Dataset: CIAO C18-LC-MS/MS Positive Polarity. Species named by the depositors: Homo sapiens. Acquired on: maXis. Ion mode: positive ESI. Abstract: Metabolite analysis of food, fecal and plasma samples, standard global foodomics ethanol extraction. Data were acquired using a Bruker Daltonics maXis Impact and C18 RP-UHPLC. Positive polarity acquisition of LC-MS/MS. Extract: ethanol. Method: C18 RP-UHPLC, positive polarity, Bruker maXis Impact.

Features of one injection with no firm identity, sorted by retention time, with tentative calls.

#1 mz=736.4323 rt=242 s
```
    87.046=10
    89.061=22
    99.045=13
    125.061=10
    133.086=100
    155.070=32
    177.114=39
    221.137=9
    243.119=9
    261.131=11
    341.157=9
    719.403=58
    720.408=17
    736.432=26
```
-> Fragments with one fitting formula: 133.086 C6H13O3+, 99.045 C5H7O2+.

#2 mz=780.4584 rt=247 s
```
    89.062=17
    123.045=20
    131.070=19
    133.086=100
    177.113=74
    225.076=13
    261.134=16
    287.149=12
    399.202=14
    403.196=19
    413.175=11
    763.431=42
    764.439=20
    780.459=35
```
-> Fragments with one fitting formula: 133.086 C6H13O3+.

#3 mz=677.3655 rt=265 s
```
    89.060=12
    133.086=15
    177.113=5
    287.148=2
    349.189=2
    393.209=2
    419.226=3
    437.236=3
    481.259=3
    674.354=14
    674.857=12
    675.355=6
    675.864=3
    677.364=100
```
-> Fragments with one fitting formula: 89.060 C4H9O2+.

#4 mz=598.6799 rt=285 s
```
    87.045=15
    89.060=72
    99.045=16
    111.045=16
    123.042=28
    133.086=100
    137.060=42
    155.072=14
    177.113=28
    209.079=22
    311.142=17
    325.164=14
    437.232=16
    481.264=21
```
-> Fragments with one fitting formula: 133.086 C6H13O3+, 111.045 C6H7O2+, 99.045 C5H7O2+, 89.060 C4H9O2+.

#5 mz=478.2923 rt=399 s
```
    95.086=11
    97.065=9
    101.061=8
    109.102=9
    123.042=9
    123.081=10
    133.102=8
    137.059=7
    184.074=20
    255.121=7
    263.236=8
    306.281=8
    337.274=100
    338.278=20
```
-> Tentative composition C23H45NO7P+.

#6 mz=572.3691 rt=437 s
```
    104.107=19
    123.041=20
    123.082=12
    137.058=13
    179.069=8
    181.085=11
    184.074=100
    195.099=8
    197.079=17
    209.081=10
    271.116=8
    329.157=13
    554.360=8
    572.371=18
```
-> Tentative composition C28H56NNaO7P+. Likely class: Glycerophospholipids.
Peak assignments: 104.107 C5H14NO+ | 179.069 C8H12NaO3+ | 554.360 C28H54NNaO6P+ (H2O lost) | 572.371 C28H56NNaO7P+ (precursor)

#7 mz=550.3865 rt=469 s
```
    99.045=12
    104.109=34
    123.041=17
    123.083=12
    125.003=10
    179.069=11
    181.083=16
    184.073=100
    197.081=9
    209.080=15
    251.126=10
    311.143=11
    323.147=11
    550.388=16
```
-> The ion is C28H57NO7P+.

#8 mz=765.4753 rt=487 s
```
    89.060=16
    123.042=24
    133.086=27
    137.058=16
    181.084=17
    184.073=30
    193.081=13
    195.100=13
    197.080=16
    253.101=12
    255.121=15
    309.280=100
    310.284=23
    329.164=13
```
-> Fragments with one fitting formula: 133.086 C6H13O3+, 89.060 C4H9O2+.

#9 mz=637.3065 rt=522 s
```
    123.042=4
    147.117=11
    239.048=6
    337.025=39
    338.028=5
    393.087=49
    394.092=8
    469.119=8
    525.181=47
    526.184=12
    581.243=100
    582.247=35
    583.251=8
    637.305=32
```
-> Tentative composition C33H51O8P2+.

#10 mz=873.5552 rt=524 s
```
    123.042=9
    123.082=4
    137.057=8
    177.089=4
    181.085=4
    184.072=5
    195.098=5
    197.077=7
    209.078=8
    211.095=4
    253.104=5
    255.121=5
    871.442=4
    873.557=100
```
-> Unassigned.

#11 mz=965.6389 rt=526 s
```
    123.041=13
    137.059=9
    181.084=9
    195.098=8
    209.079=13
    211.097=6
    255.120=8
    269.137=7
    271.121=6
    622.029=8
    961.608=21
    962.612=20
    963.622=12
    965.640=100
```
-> Unknown.

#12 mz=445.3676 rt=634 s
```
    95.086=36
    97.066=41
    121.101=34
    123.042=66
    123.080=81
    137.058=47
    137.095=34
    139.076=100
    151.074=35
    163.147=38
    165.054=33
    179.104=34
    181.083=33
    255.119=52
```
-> Tentative composition C29H49O3+. This scan alone may not settle the call.

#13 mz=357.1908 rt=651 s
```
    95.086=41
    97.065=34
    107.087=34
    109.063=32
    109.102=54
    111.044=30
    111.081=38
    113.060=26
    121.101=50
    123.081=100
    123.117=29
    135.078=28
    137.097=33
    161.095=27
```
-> Tentative formulas, best first: C18H29O7+ (60% of fragment height). Fragments with one fitting formula: 123.117 C9H15+, 121.101 C9H13+, 113.060 C6H9O2+, 111.081 C7H11O+, 111.044 C6H7O2+, 109.102 C8H13+, 97.065 C6H9O+, 95.086 C7H11+.

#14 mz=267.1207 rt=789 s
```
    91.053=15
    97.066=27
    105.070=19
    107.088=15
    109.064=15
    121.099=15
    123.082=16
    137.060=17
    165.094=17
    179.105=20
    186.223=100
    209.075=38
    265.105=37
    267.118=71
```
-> Fragments with one fitting formula: 105.070 C8H9+.
